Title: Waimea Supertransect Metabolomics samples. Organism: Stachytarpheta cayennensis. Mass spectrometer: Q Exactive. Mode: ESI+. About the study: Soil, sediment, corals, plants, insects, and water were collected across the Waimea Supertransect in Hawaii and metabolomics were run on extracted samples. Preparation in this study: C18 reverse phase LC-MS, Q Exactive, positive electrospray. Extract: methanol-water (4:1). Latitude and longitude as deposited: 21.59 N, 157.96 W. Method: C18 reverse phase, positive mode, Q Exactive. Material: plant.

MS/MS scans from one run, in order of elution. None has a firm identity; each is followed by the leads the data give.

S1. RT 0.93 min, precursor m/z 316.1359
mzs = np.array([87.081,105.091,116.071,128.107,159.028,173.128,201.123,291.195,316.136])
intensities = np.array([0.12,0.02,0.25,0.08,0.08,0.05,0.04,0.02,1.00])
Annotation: Ion formula probably C12H23NNaO7+. A better scan would help confirm this.
Ranked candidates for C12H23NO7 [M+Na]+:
  CC(C)CC(NC(C=O)C(O)C(O)C(O)CO)C(=O)O, p=5%
  CCC(C)C(NC(C=O)C(O)C(O)C(O)CO)C(=O)O (in silico), p=5%
  none of these, p=90%
Annotated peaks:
  87.081: C5H11O+
  105.091: C5H13O2+
  116.071: C5H10NO2+
  128.107: C7H14NO+
  316.136: precursor

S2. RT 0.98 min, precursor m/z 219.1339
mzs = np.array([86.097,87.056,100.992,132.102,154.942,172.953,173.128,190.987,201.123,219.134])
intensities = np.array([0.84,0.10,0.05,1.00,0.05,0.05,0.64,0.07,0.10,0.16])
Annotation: [M+H]+ of C9H18N2O4; a weak lead is Serylleucine, CC(C)CC(NC(=O)C(N)CO)C(=O)O or something close to it. Likely class: Carboxylic acids and derivatives.
Ranked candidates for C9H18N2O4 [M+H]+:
  Serylleucine, CC(C)CC(NC(=O)C(N)CO)C(=O)O, p=70%
  Ser-Ile, CCC(C)C(NC(=O)C(N)CO)C(=O)O, p=5%
  none of these, p=25%
Annotated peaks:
  86.097: C5H12N+
  87.056: C3H7N2O+
  132.102: C6H14NO2+
  173.128: C8H17N2O2+
  201.123: C9H17N2O3+
  219.134: precursor

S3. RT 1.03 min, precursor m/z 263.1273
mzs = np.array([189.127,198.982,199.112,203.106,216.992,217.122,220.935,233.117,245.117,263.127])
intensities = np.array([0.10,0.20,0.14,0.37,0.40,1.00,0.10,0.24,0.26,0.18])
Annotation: Likely formula C15H18O4 ([M+H]+, ion C15H19O4+).
Annotated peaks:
  189.127: C13H17O+
  199.112: C14H15O+
  203.106: C13H15O2+
  217.122: C14H17O2+
  233.117: C14H17O3+
  245.117: C15H17O3+
  263.127: precursor

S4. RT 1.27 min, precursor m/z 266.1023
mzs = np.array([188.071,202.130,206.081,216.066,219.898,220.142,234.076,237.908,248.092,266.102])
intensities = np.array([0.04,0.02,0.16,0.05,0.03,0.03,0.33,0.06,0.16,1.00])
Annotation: Likely formula C13H15NO5 ([M+H]+, ion C13H16NO5+).
Annotated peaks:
  188.071: C11H10NO2+
  206.081: C11H12NO3+
  216.066: C12H10NO3+
  234.076: C12H12NO4+
  248.092: C13H14NO4+
  266.102: precursor

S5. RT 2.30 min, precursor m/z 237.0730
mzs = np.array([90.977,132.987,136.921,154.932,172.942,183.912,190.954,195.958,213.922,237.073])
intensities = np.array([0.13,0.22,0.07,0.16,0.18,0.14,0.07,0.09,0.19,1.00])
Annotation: Likely inorganic or metal-containing ion.

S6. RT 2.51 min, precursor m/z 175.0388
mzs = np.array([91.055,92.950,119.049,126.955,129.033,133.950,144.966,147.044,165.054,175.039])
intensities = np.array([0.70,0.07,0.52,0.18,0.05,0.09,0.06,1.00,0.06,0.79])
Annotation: The ion is C10H7O3+. A better scan would help confirm this.
Annotated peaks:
  91.055: C7H7+
  119.049: C8H7O+
  129.033: C9H5O+
  147.044: C9H7O2+
  175.039: precursor

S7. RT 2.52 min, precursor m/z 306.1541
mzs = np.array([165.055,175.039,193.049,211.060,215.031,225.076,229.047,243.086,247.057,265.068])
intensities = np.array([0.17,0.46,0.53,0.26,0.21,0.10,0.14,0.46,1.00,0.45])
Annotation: Likely formula C13H20O7 ([M+NH4]+, ion C13H24NO7+).
Annotated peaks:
  165.055: C9H9O3+
  175.039: C10H7O3+
  193.049: C10H9O4+
  211.060: C10H11O5+
  225.076: C11H13O5+
  243.086: C11H15O6+

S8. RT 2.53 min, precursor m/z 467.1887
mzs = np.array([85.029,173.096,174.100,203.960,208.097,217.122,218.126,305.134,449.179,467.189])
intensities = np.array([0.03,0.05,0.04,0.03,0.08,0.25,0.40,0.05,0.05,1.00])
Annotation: The ion is C21H32NaO10+. This ion alone may not settle the call.
